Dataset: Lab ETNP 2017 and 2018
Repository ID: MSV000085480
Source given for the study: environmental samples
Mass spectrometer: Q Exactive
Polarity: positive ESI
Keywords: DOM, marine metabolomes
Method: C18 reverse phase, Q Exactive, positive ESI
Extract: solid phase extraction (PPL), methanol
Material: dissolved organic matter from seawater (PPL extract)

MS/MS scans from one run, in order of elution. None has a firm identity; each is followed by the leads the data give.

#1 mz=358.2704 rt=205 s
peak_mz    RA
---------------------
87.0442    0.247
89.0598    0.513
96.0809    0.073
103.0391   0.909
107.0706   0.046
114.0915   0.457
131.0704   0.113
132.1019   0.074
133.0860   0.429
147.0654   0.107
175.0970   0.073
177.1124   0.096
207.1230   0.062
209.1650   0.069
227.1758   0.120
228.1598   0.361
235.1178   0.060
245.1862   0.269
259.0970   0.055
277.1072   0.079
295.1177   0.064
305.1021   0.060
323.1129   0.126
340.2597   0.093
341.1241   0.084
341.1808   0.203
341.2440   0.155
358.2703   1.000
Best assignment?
Tentatively 6-[6-(6-aminohexanoylamino)hexanoylamino]hexanoic acid, NCCCCCC(=O)NCCCCCC(=O)NCCCCCC(=O)O (C18H35N3O4, [M+H]+). Estimated probability 0.66.
Assigned peaks: m/z 358.2703 C18H36N3O4+ precursor; m/z 341.2440 C18H33N2O4+ (loss of NH3); m/z 340.2597 C18H34N3O3+ (loss of H2O); m/z 245.1862 C12H25N2O3+ (loss of C6H11NO); m/z 228.1598 C12H22NO3+ (loss of C6H14N2O); m/z 227.1758 C12H23N2O2+ (loss of C6H13NO2); m/z 209.1650 C12H21N2O+ (loss of C6H15NO3); m/z 175.0970 C8H15O4+ (loss of C10H21N3); m/z 147.0654 C6H11O4+; m/z 132.1019 C6H14NO2+; m/z 131.0704 C6H11O3+; m/z 114.0915 C6H12NO+; m/z 107.0706 C4H11O3+; m/z 103.0391 C4H7O3+; m/z 96.0809 C6H10N+; m/z 87.0442 C4H7O2+
Possible structures for C18H35N3O4 [M+H]+ (probability): 0.66 6-[6-(6-aminohexanoylamino)hexanoylamino]hexanoic acid, NCCCCCC(=O)NCCCCCC(=O)NCCCCCC(=O)O; 0.34 other

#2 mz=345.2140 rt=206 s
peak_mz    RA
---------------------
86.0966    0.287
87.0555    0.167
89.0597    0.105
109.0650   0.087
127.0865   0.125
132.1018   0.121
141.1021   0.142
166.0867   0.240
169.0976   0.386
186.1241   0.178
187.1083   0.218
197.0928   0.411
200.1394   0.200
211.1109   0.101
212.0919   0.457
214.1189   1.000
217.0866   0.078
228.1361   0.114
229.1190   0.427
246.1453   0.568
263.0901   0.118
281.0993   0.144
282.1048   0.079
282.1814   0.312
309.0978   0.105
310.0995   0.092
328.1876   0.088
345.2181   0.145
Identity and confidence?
[M+H]+ of C15H28N4O5; a weak lead is Ile-Asn-Val, CCC(C)C(N)C(=O)NC(CC(N)=O)C(=O)NC(C(=O)O)C(C)C or something close to it. Estimated probability 0.51.
Assigned peaks: m/z 328.1876 C15H26N3O5+ (loss of NH3); m/z 282.1814 C14H24N3O3+ (loss of CH5NO2); m/z 246.1453 C10H20N3O4+ (loss of C5H9NO); m/z 229.1190 C10H17N2O4+ (loss of C5H12N2O); m/z 214.1189 C9H16N3O3+ (loss of C6H13NO2); m/z 212.0919 C10H14NO4+ (loss of C5H15N3O); m/z 211.1109 C13H13N3+•; m/z 200.1394 C9H18N3O2+ (loss of C6H11NO3); m/z 197.0928 C9H13N2O3+ (loss of C6H16N2O2); m/z 187.1083 C8H15N2O3+ (loss of C7H14N2O2); m/z 186.1241 C8H16N3O2+ (loss of C7H13NO3); m/z 169.0976 C8H13N2O2+ (loss of C7H16N2O3); m/z 166.0867 C9H12NO2+ (loss of C6H17N3O3); m/z 141.1021 C7H13N2O+; m/z 132.1018 C6H14NO2+; m/z 127.0865 C6H11N2O+; m/z 109.0650 C7H9O+; m/z 89.0597 C4H9O2+; m/z 87.0555 C3H7N2O+; m/z 86.0966 C5H12N+

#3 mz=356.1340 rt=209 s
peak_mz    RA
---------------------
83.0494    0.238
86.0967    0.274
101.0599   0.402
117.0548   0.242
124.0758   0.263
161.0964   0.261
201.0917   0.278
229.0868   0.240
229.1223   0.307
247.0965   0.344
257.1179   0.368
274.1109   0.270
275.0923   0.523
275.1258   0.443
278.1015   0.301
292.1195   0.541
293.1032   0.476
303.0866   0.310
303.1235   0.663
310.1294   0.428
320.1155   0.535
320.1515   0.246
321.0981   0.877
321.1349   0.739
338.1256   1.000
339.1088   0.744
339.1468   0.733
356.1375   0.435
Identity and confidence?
Ion formula C16H22NO8+; adduct and structure open. Estimated probability 0.94.
Assigned peaks: m/z 356.1375 C16H22NO8+ precursor; m/z 339.1088 C16H19O8+ (loss of NH3); m/z 321.0981 C16H17O7+ (loss of H2O + NH3); m/z 310.1294 C15H20NO6+ (loss of CH2O2); m/z 303.0866 C16H15O6+ (loss of 2 H2O + NH3); m/z 293.1032 C15H17O6+ (loss of CH5NO2); m/z 275.0923 C15H15O5+ (loss of CH7NO3); m/z 247.0965 C14H15O4+ (loss of C2H7NO4); m/z 229.1223 C15H17O2+ (loss of CH5NO6); m/z 229.0868 C14H13O3+ (loss of C2H9NO5); m/z 201.0917 C13H13O2+ (loss of C3H9NO6); m/z 161.0964 C11H13O+ (loss of C5H9NO7); m/z 117.0548 C5H9O3+; m/z 101.0599 C5H9O2+; m/z 83.0494 C5H7O+

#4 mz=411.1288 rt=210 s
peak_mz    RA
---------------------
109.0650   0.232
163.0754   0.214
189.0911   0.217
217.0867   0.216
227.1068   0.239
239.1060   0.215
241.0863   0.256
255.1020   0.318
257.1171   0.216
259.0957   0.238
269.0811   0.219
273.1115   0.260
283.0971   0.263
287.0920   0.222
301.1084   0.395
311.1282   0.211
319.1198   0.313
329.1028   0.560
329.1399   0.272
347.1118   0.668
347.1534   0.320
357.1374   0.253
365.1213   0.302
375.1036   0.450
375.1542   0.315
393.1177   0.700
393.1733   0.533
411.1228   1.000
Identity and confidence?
Losses from the precursor: H2O to 393.1177, CH2O2 + H2O to 347.1118. By mass alone: 109.0650 C7H9O+.

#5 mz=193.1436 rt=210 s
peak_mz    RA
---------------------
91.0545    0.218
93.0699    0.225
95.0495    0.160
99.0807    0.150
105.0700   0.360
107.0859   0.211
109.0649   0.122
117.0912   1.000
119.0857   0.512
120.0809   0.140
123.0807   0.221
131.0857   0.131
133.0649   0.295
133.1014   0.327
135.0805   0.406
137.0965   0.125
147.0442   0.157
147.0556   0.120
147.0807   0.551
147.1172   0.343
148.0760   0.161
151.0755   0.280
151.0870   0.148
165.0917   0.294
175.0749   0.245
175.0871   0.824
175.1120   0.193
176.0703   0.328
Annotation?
By mass alone: 120.0809 C8H10N+, 117.0912 C6H13O2+.

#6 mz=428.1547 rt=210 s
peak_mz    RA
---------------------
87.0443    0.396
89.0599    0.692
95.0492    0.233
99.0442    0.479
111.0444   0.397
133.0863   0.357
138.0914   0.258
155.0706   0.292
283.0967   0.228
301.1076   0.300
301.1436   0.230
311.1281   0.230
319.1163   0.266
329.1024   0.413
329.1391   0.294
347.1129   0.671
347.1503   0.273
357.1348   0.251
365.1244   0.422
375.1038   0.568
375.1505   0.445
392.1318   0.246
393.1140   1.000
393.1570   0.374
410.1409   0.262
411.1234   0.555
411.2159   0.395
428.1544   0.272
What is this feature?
Ion formula C19H26NO10+; adduct and structure open. Estimated probability 0.99.
Assigned peaks: m/z 428.1544 C19H26NO10+ precursor; m/z 365.1244 C18H21O8+ (loss of CH5NO2); m/z 347.1129 C18H19O7+ (loss of CH7NO3); m/z 329.1024 C18H17O6+ (loss of CH9NO4); m/z 301.1436 C18H21O4+ (loss of CH5NO6); m/z 301.1076 C17H17O5+ (loss of C2H9NO5); m/z 283.0967 C17H15O4+ (loss of C2H11NO6); m/z 155.0706 C8H11O3+; m/z 133.0863 C6H13O3+; m/z 111.0444 C6H7O2+; m/z 99.0442 C5H7O2+; m/z 95.0492 C6H7O+; m/z 89.0599 C4H9O2+; m/z 87.0443 C4H7O2+

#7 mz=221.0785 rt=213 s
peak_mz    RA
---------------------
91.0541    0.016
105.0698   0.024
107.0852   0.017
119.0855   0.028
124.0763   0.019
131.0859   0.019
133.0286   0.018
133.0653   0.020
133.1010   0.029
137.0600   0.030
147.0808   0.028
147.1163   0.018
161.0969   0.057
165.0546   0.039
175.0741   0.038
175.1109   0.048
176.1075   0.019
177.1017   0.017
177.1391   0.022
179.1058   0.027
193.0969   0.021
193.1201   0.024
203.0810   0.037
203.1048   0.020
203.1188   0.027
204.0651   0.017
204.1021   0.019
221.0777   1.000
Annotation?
Ion formula C10H14NaO4+; adduct and structure open. This ion alone may not settle the call.

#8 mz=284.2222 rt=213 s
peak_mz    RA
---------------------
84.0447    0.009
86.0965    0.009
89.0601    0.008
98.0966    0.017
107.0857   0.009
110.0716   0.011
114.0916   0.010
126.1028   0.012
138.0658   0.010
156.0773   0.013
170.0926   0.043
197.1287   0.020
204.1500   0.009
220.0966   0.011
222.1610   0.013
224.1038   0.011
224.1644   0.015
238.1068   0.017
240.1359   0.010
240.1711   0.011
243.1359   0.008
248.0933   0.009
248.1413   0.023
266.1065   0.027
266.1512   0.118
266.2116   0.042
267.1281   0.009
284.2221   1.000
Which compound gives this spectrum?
Tentative composition C16H30NO3+. This spectrum alone may not be enough to confirm it.
